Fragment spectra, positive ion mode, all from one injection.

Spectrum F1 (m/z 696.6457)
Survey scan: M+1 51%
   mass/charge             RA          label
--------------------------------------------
      245.2248             15      C18H29+
      262.2526             34     C18H32N+
      280.2642             36    C18H34NO+
      281.2638             14
      298.2776             12
      678.6383            100 C43H84NO4+ loss of H2O
      679.6348             44
      679.6637             20
      680.6298             15
      696.6430             45 C43H86NO5+ (precursor)
Call: Ion formula probably C43H86NO5+. Confidence 0.61. RT = 358 s CE 20.

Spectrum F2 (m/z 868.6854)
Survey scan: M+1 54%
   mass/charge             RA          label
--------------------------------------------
      184.0726            100   C5H15NO4P+
      185.0771             12
      377.2681              3
      409.3945             12
      410.3801             11     C29H48N+
      533.2576             11
      592.2490             14
      593.2438              7
      593.2697             12
      868.6915             13
Call: Likely the lipid PC 42:3 (C50H94NO8P, [M+H]+). A better scan would help confirm this. Confidence 0.78. RT = 358 s CE 20.

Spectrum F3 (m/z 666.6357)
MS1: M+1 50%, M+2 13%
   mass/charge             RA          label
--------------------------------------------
      262.2524             47     C18H32N+
      263.2623             12
      280.2635             51    C18H34NO+
      298.2618             13
      316.2808             19
      368.3906             10    C24H50NO+
      648.5508              9
      648.5981             19
      648.6305            100 C42H82NO3+ loss of H2O
      649.6173             48 C42H81O4+ loss of NH3
Call: Ion formula probably C42H84NO4+. Likely class: Sphingolipids. Confidence 0.89. RT = 358 s CE 20.

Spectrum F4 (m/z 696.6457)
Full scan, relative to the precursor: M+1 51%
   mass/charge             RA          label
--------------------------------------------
      262.2553             17     C18H32N+
      263.2603             12
      280.2587             17
      298.2769             12   C18H36NO2+
      660.6210             20
      660.6643             17
      661.5886              7
      661.6344              6
      678.6414            100 C43H84NO4+ loss of H2O
      679.6399             28
Call: Ion formula probably C43H86NO5+. Confidence 0.65. RT = 359 s CE 20.

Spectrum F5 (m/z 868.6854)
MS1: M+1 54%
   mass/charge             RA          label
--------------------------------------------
      184.0726            100   C5H15NO4P+
      185.0774              4
      409.3791             10      C30H49+
      410.4005              4   C26H52NO2+
      533.2408             20
      592.2468              5
      592.2859             17
      593.2790             28
      593.3011             10
      685.6003              5
Call: Likely the lipid PC 42:3 (C50H94NO8P, [M+H]+). A better scan would help confirm this. Confidence 0.78. RT = 359 s CE 20.

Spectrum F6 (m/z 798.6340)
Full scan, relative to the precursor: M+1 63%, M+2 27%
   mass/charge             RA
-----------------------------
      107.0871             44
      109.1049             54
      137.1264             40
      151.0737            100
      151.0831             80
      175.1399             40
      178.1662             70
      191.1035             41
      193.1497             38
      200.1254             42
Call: Small ions: 107.0871 C8H11+. RT = 359 s CE 20.

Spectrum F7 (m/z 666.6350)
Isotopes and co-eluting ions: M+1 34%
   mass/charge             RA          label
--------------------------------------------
      119.0898             14
      262.2432             14
      262.2618             23
      280.2686             54
      298.2885             23
      368.3749             24
      630.6049             54
      648.6298            100 C42H82NO3+ loss of H2O
      649.6319             74
      666.6328             44 C42H84NO4+ (precursor)
Call: C42H84NO4+; most likely C42H83NO4 as [M+H]+. No structure assigned. Likely class: Sphingolipids. Confidence 0.75. RT = 360 s CE 20.

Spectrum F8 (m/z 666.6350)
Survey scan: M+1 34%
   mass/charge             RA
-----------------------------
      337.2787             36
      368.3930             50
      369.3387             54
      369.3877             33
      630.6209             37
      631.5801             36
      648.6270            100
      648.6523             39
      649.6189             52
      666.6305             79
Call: Mass differences fit H2O to 648.6270. Ranked ion formulas (unconfirmed): C42H84NO4+ (score 0.91, explains 48%). Top candidate: [M+H]+ of C42H83NO4. If C42H84NO4+: main product ions: 649.6189 C42H81O4+, 648.6270 C42H82NO3+, 630.6209 C42H80NO2+, 369.3387 C23H45O3+. RT = 361 s CE 20.

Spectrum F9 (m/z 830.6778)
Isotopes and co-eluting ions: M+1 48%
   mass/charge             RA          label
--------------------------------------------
      239.2366              5     C16H31O+
      255.2124             18      C19H27+
      311.2686              7
      395.3649             41      C29H47+
      396.3683             16
      401.2837              7     C29H37O+
      401.3009              6    C26H41O3+
      687.6268             27    C45H83O4+
      688.6274            100   C44H82NO4+
      689.6388             24    C45H85O4+
Call: Composition C51H92NO7+; not identified further. A better scan would help confirm this. Confidence 0.96. RT = 363 s CE 20.

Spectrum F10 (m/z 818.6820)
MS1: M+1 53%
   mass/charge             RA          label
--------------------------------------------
      109.1008              5       C8H13+
      125.1392              5
      176.1471             18
      184.0758             22    C12H10NO+
      257.2319              7
      383.2789              7    C22H39O5+
      383.3652            100      C28H47+
      384.3689             22
      385.3728              5
      401.2986              8
Call: Ion formula probably C50H92NO7+. Likely class: Steroids and steroid derivatives. Confidence 0.83. RT = 363 s CE 20.

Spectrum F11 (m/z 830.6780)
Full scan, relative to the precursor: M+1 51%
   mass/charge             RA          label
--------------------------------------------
      255.2133             15      C19H27+
      395.3549             32
      395.3714             24      C29H47+
      401.2923             11
      687.6042             19    C48H79O2+
      687.6436             12
      688.6288            100   C44H82NO4+
      689.6101             12    C44H81O5+
      689.6418             19    C45H85O4+
      690.6378             14   C44H84NO4+
Call: Composition C51H92NO7+; not identified further. Likely class: Steroids and steroid derivatives. A better scan would help confirm this. Confidence 0.94. RT = 364 s CE 20.

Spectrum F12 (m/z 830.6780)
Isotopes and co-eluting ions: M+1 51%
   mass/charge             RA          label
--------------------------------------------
      255.2079             14      C19H27+
      256.2065              6     C18H26N+
      383.2786              6    C22H39O5+
      395.3642             35      C29H47+
      396.3654              9
      401.2895              9    C22H41O6+
      687.6208             29    C41H83O7+
      688.6227            100   C44H82NO4+
      689.6215             16
      689.6528              8     C49H85O+
Call: Composition C51H92NO7+; not identified further. Likely class: Steroids and steroid derivatives. A better scan would help confirm this. Confidence 0.96. RT = 365 s CE 20.

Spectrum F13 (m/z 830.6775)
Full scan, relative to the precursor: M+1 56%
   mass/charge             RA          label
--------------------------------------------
      147.1196             12
      239.2357              9     C16H31O+
      255.2114             18      C19H27+
      395.3680             28      C29H47+
      397.3818             51      C29H49+
      401.2848             28     C29H37O+
      687.5978             10    C44H79O5+
      687.6349             18    C45H83O4+
      688.6279            100   C44H82NO4+
      689.6329             17
Call: Composition C51H92NO7+; not identified further. Likely class: Steroids and steroid derivatives. A better scan would help confirm this. Confidence 0.96. RT = 366 s CE 20.

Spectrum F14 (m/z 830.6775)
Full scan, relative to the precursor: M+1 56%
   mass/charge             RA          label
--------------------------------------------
      127.0299              7
      161.1294              6
      239.2408              6
      395.3675              6      C29H47+
      397.3803            100      C29H49+
      398.3859             10
      401.2819              6     C29H37O+
      688.6285             22   C44H82NO4+
      689.6255              5
      689.6534              7     C49H85O+
Call: Composition C51H92NO7+; not identified further. A better scan would help confirm this. Confidence 0.96. RT = 367 s CE 20.

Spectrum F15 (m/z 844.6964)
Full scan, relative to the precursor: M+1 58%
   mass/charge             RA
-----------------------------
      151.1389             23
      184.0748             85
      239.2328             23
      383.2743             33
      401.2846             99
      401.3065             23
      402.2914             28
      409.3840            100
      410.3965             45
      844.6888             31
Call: Unassigned. RT = 367 s CE 20.

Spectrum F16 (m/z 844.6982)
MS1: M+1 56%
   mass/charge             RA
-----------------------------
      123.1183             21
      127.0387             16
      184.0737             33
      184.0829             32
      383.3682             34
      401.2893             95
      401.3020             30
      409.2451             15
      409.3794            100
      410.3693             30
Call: Small ions: 123.1183 C9H15+. RT = 368 s CE 20.

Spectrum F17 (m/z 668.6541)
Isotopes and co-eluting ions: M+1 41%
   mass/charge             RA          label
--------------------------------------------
      264.2724             64
      282.2719             57
      283.2892             15
      300.2549             12   C17H34NO3+
      300.2938             24
      318.3032             17   C18H40NO3+
      632.6522             14
      650.6432            100 C42H84NO3+ loss of H2O
      651.6486             70
      652.6483             20
Call: A weak lead: Cer 42:0;O3, C42H85NO4, [M+H]+. A better scan would help confirm this. Confidence 0.64. RT = 368 s CE 20.

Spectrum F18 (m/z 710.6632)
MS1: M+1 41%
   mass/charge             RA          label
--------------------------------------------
      262.2464             16
      262.2589             36
      280.2604             30    C18H34NO+
      298.2748             14   C18H36NO2+
      412.4126              8   C26H54NO2+
      674.6459             29 C44H84NO3+ loss of 2 H2O
      692.6550            100 C44H86NO4+ loss of H2O
      693.6537             42
      694.6556             11
      710.6621             40 C44H88NO5+ (precursor)
Call: C44H88NO5+; most likely C44H87NO5 as [M+H]+. No structure assigned. Likely class: Sphingolipids. Confidence 0.94. RT = 369 s CE 20.

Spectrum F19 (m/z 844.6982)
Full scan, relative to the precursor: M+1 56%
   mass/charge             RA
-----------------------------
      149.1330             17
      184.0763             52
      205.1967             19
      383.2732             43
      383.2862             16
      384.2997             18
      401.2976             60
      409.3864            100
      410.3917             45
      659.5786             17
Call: Small ions: 149.1330 C11H17+. RT = 369 s CE 20.

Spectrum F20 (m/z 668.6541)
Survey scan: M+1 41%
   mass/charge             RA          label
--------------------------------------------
      123.1120             33
      173.1295             43
      264.2730             30
      282.2810             93    C18H36NO+
      300.2716             42     C21H34N+
      368.3823             26
      650.6272            100
      650.6650             93
      651.6263             26 C42H83O4+ loss of NH3
      668.6539             48 C42H86NO4+ (precursor)
Call: A weak lead: Cer 42:0;O3, C42H85NO4, [M+H]+. Confidence 0.58. RT = 369 s CE 20.

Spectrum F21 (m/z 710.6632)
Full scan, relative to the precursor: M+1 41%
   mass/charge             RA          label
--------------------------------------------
      262.2519             48     C18H32N+
      280.2619             30    C18H34NO+
      298.2766             19   C18H36NO2+
      335.2502             11
      412.4116              6   C26H54NO2+
      674.6449             15 C44H84NO3+ loss of 2 H2O
      692.6498            100 C44H86NO4+ loss of H2O
      693.6594             49
      694.6539             12
      710.6568             24
Call: C44H88NO5+; most likely C44H87NO5 as [M+H]+. No structure assigned. Likely class: Sphingolipids. Confidence 0.96. RT = 369 s CE 20.

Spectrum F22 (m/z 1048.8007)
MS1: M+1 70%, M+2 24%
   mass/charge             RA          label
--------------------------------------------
      239.2373             45     C16H31O+
      240.2418             10
      337.2703             15    C21H37O3+
      337.2817             10
      397.2486             16     C29H33O+
      415.2658            100
      416.2553             17
      416.2755             13
      599.4978             11    C39H67O4+
     1048.8071             26 C61H110NO12+ (precursor)
Call: Tentatively CCCCCC=CCC=CCCCCCCCC(=O)OCC(COC1OC(C(=O)O)C(O)C(O)C1OC(=O)CCCCCCCCCCCCCCC)OC(=O)CCCCCCCC=CCC=CCCCCC or a related isomer (C61H106O12, [M+NH4]+). Confidence 0.59. RT = 371 s CE 20.
Ranked candidates for C61H106O12 [M+NH4]+: CCCCCC=CCC=CCCCCCCCC(=O)OCC(COC1OC(C(=O)O)C(O)C(O)C1OC(=O)CCCCCCCCCCCCCCC)OC(=O)CCCCCCCC=CCC=CCCCCC 0.59 | not listed 0.41

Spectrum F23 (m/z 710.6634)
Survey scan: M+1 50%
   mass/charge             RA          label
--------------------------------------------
      262.2522             29     C18H32N+
      263.2528             14
      280.2637             24    C18H34NO+
      298.2713             15   C18H36NO2+
      674.6471             17 C44H84NO3+ loss of 2 H2O
      675.6459             12
      692.6528            100 C44H86NO4+ loss of H2O
      693.6574             43
      694.6581              9
      710.6652             44 C44H88NO5+ (precursor)
Call: C44H88NO5+; most likely C44H87NO5 as [M+H]+. No structure assigned. Likely class: Sphingolipids. Confidence 0.96. RT = 371 s CE 20.

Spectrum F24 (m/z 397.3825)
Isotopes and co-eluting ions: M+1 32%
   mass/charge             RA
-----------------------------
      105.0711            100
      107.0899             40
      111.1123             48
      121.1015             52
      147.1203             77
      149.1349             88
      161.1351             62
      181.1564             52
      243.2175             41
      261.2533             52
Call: Composition C29H49+; not identified further. Possibly formed in the source. Some main peaks are unassigned, so the spectrum may be mixed. RT = 371 s CE 20.

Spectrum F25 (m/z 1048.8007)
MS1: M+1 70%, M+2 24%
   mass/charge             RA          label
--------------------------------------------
      239.2361             42     C16H31O+
      313.2762             16
      337.2760             26    C21H37O3+
      338.2770             10
      403.2518             10
      415.2705            100    C22H39O7+
      416.2719             23
      599.4991              8    C39H67O4+
      617.5121             13    C39H69O5+
     1048.8129             17 C61H110NO12+ (precursor)
Call: C61H110NO12+; most likely C61H106O12 as [M+NH4]+. No structure assigned. A better scan would help confirm this. Confidence 0.87. RT = 371 s CE 20.
Ranked candidates for C61H106O12 [M+NH4]+: CCCCCC=CCC=CCCCCCCCC(=O)OCC(COC1OC(C(=O)O)C(O)C(O)C1OC(=O)CCCCCCCC=CCC=CCCCCC)OC(=O)CCCCCCCCCCCCCCC 0.12 | CCCCCC=CCC=CCCCCCCCC(=O)OCC(COC1OC(C(=O)O)C(O)C(O)C1OC(=O)CCCCCCCCCCCCCCC)OC(=O)CCCCCCCC=CCC=CCCCCC 0.05 | not listed 0.83

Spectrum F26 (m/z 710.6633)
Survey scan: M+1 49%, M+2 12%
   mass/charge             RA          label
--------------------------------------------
      262.2535             28     C18H32N+
      263.2264              9
      263.2485             12
      280.2558             11
      280.2675             27
      674.6544             14
      692.6583            100 C44H86NO4+ loss of H2O
      693.6587             47
      694.6592             16
      710.6617             37 C44H88NO5+ (precursor)
Call: C44H88NO5+; most likely C44H87NO5 as [M+H]+. No structure assigned. Likely class: Sphingolipids. Confidence 0.95. RT = 372 s CE 20.

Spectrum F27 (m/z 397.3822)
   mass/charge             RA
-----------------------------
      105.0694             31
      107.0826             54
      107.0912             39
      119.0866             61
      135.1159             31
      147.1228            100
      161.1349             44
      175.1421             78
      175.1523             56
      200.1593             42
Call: Ion formula probably C29H49+. A better scan would help confirm this. Some main peaks are unassigned, so the spectrum may be mixed. RT = 372 s CE 20.

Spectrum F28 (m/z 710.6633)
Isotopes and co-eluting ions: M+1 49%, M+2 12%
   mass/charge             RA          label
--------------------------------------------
      262.2540             26     C18H32N+
      280.2611             24    C18H34NO+
      298.2773             14   C18H36NO2+
      412.4102             16
      674.6481             21 C44H84NO3+ loss of 2 H2O
      675.6573              9
      692.6571            100 C44H86NO4+ loss of H2O
      693.6575             50
      694.6533              9
      710.6658             41 C44H88NO5+ (precursor)
Call: C44H88NO5+; most likely C44H87NO5 as [M+H]+. No structure assigned. Likely class: Sphingolipids. Confidence 0.97. RT = 373 s CE 20.

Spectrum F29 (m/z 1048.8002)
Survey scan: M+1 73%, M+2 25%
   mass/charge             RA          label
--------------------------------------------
      239.2372             45     C16H31O+
      313.2736             25    C19H37O3+
      337.2735             39    C21H37O3+
      358.2238             14   C18H32NO6+
      397.2593             12    C22H37O6+
      415.2668            100
      416.2727             18
      439.2654             30
      617.5120             18    C39H69O5+
     1048.7893             57
Call: C61H110NO12+; most likely C61H106O12 as [M+NH4]+. No structure assigned. Confidence 0.90. RT = 373 s CE 20.
Ranked candidates for C61H106O12 [M+NH4]+: CCCCCC=CCC=CCCCCCCCC(=O)OCC(COC1OC(C(=O)O)C(O)C(O)C1OC(=O)CCCCCCCC=CCC=CCCCCC)OC(=O)CCCCCCCCCCCCCCC 0.14 | CCCCCC=CCC=CCCCCCCCC(=O)OCC(COC1OC(C(=O)O)C(O)C(O)C1OC(=O)CCCCCCCCCCCCCCC)OC(=O)CCCCCCCC=CCC=CCCCCC 0.06 | not listed 0.80

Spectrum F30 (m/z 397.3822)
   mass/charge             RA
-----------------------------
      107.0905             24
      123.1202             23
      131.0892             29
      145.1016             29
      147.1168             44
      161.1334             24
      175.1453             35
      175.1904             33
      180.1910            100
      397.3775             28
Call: Ion formula probably C29H49+. Possibly formed in the source. Some main peaks are unassigned, so the spectrum may be mixed. RT = 373 s CE 20.

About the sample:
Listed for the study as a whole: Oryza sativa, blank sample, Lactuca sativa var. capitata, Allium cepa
Instrument: Waters Xevo G2 Q-Tof
Sample: cultivar: Summer ruge; tissue: leaf, stem; organism: Lactuca sativa var. crispa; growth med: soil (promix and vermiculite)
Dataset: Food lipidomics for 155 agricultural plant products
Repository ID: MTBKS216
